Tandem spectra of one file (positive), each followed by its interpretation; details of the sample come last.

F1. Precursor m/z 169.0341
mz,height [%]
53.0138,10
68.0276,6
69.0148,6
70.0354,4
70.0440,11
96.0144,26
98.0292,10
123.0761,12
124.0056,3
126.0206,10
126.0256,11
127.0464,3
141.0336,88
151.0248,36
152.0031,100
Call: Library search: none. No formula scored well. Losses from the precursor: H2O to 151.0248. Fragments with one fitting formula: 53.0138 C2HN2+. Elutes at 19 s.

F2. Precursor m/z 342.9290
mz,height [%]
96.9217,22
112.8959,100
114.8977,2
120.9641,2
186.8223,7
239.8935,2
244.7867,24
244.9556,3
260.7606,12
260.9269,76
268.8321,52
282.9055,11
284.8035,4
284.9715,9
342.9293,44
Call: Likely inorganic or metal-containing ion. Elutes at 23 s.

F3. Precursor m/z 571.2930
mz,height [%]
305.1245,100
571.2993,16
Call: Ion formula probably C24H54KO8P2+. Another ion of the same compound would help confirm this. Elutes at 67 s.

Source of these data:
Organism or sample type: Homo sapiens
Clinical group: scleroderma, low risk of PAH
Material: plasma
Treatment: rest
Method: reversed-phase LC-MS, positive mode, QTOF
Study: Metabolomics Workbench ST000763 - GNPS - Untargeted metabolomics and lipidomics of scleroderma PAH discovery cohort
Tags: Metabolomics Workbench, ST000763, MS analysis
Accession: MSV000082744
